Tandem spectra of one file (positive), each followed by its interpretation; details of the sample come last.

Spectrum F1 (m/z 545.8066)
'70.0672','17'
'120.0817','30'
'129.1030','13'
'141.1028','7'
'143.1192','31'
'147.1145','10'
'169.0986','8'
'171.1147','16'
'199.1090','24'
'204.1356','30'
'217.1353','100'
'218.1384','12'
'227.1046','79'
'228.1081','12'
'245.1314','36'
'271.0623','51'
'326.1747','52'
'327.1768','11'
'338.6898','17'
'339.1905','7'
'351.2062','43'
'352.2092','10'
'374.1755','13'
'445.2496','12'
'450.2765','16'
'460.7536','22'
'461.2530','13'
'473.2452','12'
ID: Small ions: 141.1028 C7H13N2O+, 129.1030 C6H13N2O+. It comes off at 4.2 min.

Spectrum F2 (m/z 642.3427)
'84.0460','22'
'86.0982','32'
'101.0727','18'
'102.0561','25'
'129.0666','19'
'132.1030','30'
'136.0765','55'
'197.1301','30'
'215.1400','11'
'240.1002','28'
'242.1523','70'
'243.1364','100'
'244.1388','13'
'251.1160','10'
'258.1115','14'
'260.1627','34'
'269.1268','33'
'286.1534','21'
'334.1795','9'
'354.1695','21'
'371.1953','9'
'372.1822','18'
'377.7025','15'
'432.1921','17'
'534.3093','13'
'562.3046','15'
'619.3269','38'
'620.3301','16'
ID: Ranked ion formulas (unconfirmed): C39H48NO7+ 0.09. It comes off at 4.2 min.

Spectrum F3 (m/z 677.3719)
'70.0676','6'
'116.0712','13' = C5H10NO2+
'120.0810','26' = C8H10N+
'141.1023','9' = C7H13N2O+
'169.0979','28' = C8H13N2O2+
'213.1241','57' = C10H17N2O3+
'214.1281','6'
'217.1348','74'
'218.1385','13'
'219.1511','33' = C10H23N2OS+
'245.1298','100'
'246.1335','14'
'247.1456','40'
'248.1494','7'
'263.1413','26'
'264.1438','7'
'288.1751','7'
'296.1614','7'
'316.1676','27'
'318.1838','14'
'333.0691','6'
'360.1942','73'
'361.1976','15'
'415.2366','11'
'431.2321','24'
'432.2387','7'
'562.3073','7'
'677.3702','10' = precursor
ID: Best ion formula, uncertain: C33H53N6O7S+. A better scan would help confirm this. Estimated probability 0.54. It comes off at 4.4 min.

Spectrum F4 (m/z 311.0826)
'92.0504','19' = C6H6N+
'108.0452','33' = C6H6NO+
'110.0602','2'
'125.0583','3'
'127.0500','3'
'141.0540','3'
'154.0613','11' = C6H8N3O2+
'155.0688','8' = C8H11O3+
'156.0118','38' = C6H6NO2S+
'156.0774','100'
'157.0143','3'
'157.0807','5'
'173.0590','7'
'218.0237','8' = C6H8N3O4S+ loss of C6H7N
'230.0810','5'
'245.1051','12'
'311.0824','17' = precursor
ID: [M+H]+ of C12H14N4O4S, probably Sulfadimethoxine, COc1cc(NS(=O)(=O)c2ccc(N)cc2)nc(OC)n1. Class: Benzene and substituted derivatives. Estimated probability 0.79. It comes off at 4.4 min.
Possible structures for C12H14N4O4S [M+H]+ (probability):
Sulfadimethoxine, COc1cc(NS(=O)(=O)c2ccc(N)cc2)nc(OC)n1 0.79
sulphamoprine, COc1cc(OC)nc(NS(=O)(=O)c2ccc(N)cc2)n1 0.09
Sulfadoxine, COc1ncnc(NS(=O)(=O)c2ccc(N)cc2)c1OC 0.05
not listed 0.07

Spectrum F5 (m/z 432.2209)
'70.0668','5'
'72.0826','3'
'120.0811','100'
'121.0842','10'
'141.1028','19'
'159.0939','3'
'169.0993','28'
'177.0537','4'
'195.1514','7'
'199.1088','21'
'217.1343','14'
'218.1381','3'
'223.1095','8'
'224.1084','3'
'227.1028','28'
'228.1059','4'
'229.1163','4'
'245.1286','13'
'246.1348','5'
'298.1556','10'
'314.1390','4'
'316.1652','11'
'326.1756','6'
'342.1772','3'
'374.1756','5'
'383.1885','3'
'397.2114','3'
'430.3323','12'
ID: Small ions: 141.1028 C7H13N2O+, 120.0811 C8H10N+. Commonly read as 120.0811 (phenylalanine immonium), though other structures fit. It comes off at 4.4 min.

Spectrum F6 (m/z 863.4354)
'120.0813','6' = C8H10N+
'141.1024','6' = C7H13N2O+
'169.0963','15' = C8H13N2O2+
'199.1095','4'
'227.1031','30'
'245.1293','6'
'298.1590','5'
'298.1747','6'
'316.1661','10'
'322.1788','5'
'326.1725','44'
'327.1763','8'
'374.1721','7'
'413.2183','5'
'445.2468','7'
'471.2264','4'
'473.2437','10'
'474.2444','4'
'542.2676','12'
'548.2758','53'
'549.2798','15'
'570.2996','5'
'613.3389','8'
'641.3303','23'
'642.3382','8'
'695.3405','7'
'788.4033','8'
'863.4354','100' = precursor
ID: Ion C43H59N8O11+, likely [M+H]+ of C43H58N8O11; structure open. Estimated probability 0.76. It comes off at 4.4 min.

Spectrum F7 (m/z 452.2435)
'86.0969','5' = C5H12N+
'104.1080','23' = C5H14NO+
'120.0823','3'
'124.9993','9' = C2H6O4P+
'129.1028','3'
'136.0772','2'
'166.0595','2'
'184.0734','100'
'185.0768','7'
'258.1132','3'
'269.1772','4'
'434.2317','5' = C20H37NO7P+ loss of H2O
'452.2430','22' = precursor
ID: A weak lead: LPC 12:2;O, C20H38NO8P, [M+H]+. Estimated probability 0.79. It comes off at 4.4 min.

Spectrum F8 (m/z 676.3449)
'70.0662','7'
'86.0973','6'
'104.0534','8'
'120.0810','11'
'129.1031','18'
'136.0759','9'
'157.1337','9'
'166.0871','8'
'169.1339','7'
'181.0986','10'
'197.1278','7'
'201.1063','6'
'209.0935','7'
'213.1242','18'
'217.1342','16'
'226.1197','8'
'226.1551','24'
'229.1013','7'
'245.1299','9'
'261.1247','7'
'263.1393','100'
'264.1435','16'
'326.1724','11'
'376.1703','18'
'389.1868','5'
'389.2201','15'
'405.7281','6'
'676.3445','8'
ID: Small ions: 169.1339 C9H17N2O+, 129.1031 C6H13N2O+, 120.0810 C8H10N+, 86.0973 C5H12N+, 70.0662 C4H8N+. It comes off at 4.5 min.

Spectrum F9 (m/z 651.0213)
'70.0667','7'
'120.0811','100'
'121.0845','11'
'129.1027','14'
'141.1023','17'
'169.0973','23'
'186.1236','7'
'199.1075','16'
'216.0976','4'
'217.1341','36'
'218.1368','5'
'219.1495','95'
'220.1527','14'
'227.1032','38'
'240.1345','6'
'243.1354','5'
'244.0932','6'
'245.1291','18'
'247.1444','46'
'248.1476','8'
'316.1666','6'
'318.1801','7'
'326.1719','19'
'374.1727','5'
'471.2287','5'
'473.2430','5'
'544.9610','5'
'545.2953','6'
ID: Small ions: 129.1027 C6H13N2O+, 120.0811 C8H10N+. Commonly read as 120.0811 (phenylalanine immonium), though other structures fit. It comes off at 4.5 min.

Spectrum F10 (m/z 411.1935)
'117.0336','5' = C8H5O+
'119.0494','3'
'145.0286','37' = C9H5O2+
'146.0314','3'
'147.0442','46' = C9H7O2+
'148.0478','5'
'149.0590','4' = C9H9O2+
'177.0547','100' = C10H9O3+
'178.0580','11'
'218.1180','3'
'235.1446','8' = C13H19N2O2+
'265.1555','5'
ID: Tentatively COc1cc(C=CC(=O)NCCCCNC(=O)C=Cc2ccc(O)cc2)ccc1O (C23H26N2O5, [M+H]+). A better scan would help confirm this. Estimated probability 0.57. It comes off at 4.5 min.
Possible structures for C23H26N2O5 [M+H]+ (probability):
COc1cc(C=CC(=O)NCCCCNC(=O)C=Cc2ccc(O)cc2)ccc1O 0.57
Coumaroyl feruloylputrescine, COc1cc(C=CC(=O)N(CCCCN)C(=O)C=Cc2ccc(O)cc2)ccc1O 0.03
not listed 0.40

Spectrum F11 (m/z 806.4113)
'120.0807','10' = C8H10N+
'141.1019','15' = C7H13N2O+
'169.0968','28' = C8H13N2O2+
'199.1077','14' = C9H15N2O3+
'217.1331','7' = C13H17N2O+
'227.1027','63'
'228.1061','7'
'245.1282','10' = C14H17N2O2+
'265.1547','13' = C14H21N2O3+
'298.1598','8'
'316.1658','16'
'326.1716','53'
'327.1752','9'
'374.1723','10'
'397.2091','6'
'413.2185','8'
'471.2256','5'
'473.2408','12'
'491.2514','94'
'492.2548','27'
'542.2626','15'
'613.3365','10'
'638.3210','12'
'639.3239','5'
'641.3317','24'
'642.3350','9'
'735.3737','6' = C38H51N6O9+ loss of C3H5NO
'806.4111','100' = precursor
ID: Tentatively CC(N)C(=O)N1CCCC1C(=O)NC(Cc1ccccc1)C(=O)N1CCCC1C(=O)NC(CCC(=O)O)C(=O)NC(C(=O)NC(Cc1ccccc1)C(=O)O)C(C)C or a related isomer (C41H55N7O10, [M+H]+). Class: Carboxylic acids and derivatives. A better scan would help confirm this. Estimated probability 0.61. It comes off at 4.5 min.
Possible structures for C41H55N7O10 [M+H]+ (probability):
CC(N)C(=O)N1CCCC1C(=O)NC(Cc1ccccc1)C(=O)N1CCCC1C(=O)NC(CCC(=O)O)C(=O)NC(C(=O)NC(Cc1ccccc1)C(=O)O)C(C)C 0.61
not listed 0.39

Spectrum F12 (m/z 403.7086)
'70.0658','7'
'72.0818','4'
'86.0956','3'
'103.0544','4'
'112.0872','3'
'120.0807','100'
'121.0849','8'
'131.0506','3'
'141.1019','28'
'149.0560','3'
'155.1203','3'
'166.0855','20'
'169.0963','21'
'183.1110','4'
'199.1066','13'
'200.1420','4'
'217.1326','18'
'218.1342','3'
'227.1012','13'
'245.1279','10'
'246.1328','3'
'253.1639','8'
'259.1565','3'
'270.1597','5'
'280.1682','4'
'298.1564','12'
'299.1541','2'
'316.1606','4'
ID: Small ions: 120.0807 C8H10N+, 70.0658 C4H8N+. Commonly read as 120.0807 (phenylalanine immonium), though other structures fit. It comes off at 4.5 min.

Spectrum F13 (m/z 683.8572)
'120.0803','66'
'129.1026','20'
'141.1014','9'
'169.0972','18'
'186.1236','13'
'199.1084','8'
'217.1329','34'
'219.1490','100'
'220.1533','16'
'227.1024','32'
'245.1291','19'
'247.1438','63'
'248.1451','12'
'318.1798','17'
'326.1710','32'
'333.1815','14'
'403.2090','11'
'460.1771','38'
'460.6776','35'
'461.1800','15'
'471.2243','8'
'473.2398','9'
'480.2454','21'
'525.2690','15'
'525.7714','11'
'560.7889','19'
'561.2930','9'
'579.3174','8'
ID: Small ions: 129.1026 C6H13N2O+, 120.0803 C8H10N+. Commonly read as 120.0803 (phenylalanine immonium), though other structures fit. It comes off at 4.5 min.

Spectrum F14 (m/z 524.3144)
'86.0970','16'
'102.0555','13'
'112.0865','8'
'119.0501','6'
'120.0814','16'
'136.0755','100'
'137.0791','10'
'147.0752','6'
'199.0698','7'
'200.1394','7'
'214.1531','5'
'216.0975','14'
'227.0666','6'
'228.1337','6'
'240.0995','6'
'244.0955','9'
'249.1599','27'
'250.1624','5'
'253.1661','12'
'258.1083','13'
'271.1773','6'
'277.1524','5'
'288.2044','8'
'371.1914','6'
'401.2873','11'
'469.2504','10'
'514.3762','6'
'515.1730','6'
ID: Small ions: 147.0752 C5H11N2O3+, 120.0814 C8H10N+, 102.0555 C4H8NO2+, 86.0970 C5H12N+. Commonly read as 120.0814 (phenylalanine immonium), 86.0970 (leucine or isoleucine immonium), though other structures fit. It comes off at 4.5 min.

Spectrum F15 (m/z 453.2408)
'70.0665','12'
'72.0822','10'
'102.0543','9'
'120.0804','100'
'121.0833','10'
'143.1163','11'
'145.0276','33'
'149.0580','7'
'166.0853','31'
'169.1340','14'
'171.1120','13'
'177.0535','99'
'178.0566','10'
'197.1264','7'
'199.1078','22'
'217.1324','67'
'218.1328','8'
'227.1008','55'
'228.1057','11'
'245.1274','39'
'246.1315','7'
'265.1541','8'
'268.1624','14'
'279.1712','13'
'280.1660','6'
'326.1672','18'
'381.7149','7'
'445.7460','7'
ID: Small ions: 169.1340 C9H17N2O+, 120.0804 C8H10N+, 102.0543 C4H8NO2+. Commonly read as 120.0804 (phenylalanine immonium), though other structures fit. It comes off at 4.6 min.

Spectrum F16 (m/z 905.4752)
'171.1116','4'
'199.1065','6' = C9H15N2O3+
'217.1312','17'
'227.1015','35'
'245.1273','16' = C14H17N2O2+
'265.1536','11' = C14H21N2O3+
'268.1643','12' = C13H22N3O3+
'298.1753','4'
'326.1702','43'
'327.1730','9'
'387.2361','7'
'415.2324','6'
'471.2220','15'
'472.2276','4'
'473.2389','6'
'491.2494','100'
'492.2510','27'
'493.2540','4'
'570.2919','15'
'571.2931','5'
'638.3193','7'
'641.3303','4'
'735.3708','60'
'736.3742','31' = C40H54N3O10+
'737.3741','7'
'740.3963','15'
'741.3992','6'
'905.4764','36' = precursor
ID: [M+H]+ of C46H64N8O11; probably CC(NC(=O)C(N)C(C)C)C(=O)N1CCCC1C(=O)NC(Cc1ccccc1)C(=O)N1CCCC1C(=O)NC(CCC(=O)O)C(=O)NC(C(=O)NC(Cc1ccccc1)C(=O)O)C(C)C or a near isomer. Class: Carboxylic acids and derivatives. Estimated probability 0.78. It comes off at 4.7 min.
Possible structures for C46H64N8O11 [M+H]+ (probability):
CC(NC(=O)C(N)C(C)C)C(=O)N1CCCC1C(=O)NC(Cc1ccccc1)C(=O)N1CCCC1C(=O)NC(CCC(=O)O)C(=O)NC(C(=O)NC(Cc1ccccc1)C(=O)O)C(C)C 0.78
not listed 0.22

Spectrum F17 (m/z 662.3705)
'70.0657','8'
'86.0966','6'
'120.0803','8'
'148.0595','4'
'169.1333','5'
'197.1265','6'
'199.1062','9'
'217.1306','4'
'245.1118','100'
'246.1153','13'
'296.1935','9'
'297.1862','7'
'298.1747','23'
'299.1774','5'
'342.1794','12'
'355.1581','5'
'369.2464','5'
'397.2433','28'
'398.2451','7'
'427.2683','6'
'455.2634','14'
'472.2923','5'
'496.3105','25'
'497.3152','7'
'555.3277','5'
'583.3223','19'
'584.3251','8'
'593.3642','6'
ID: Small ions: 120.0803 C8H10N+, 86.0966 C5H12N+, 70.0657 C4H8N+. It comes off at 4.7 min.

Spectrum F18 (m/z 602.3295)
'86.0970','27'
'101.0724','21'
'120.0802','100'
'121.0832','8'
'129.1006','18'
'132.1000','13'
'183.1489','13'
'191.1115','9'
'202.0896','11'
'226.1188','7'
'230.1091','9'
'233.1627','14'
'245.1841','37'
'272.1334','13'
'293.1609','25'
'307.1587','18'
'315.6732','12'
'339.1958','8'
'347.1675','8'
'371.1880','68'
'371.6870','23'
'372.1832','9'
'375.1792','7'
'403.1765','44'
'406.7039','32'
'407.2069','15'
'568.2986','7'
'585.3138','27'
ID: Small ions: 120.0802 C8H10N+, 86.0970 C5H12N+. Commonly read as 120.0802 (phenylalanine immonium), 86.0970 (leucine or isoleucine immonium), though other structures fit. It comes off at 4.7 min.

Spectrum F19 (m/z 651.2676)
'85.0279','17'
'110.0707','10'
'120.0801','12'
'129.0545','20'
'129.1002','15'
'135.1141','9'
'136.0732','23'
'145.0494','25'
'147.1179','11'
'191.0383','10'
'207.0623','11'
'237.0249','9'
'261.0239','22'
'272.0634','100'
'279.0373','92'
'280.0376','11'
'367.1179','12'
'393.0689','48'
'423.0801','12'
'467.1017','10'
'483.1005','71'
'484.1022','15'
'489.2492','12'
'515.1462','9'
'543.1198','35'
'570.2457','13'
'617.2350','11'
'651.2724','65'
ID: Small ions: 85.0279 C4H5O2+. It comes off at 4.7 min.

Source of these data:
Source given for the study: food metagenome
MS platform: maXis
Material: food
Extract: ethanol-water
Method: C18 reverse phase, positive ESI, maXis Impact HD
Dataset: GFOP - Food - Plate1-26;28
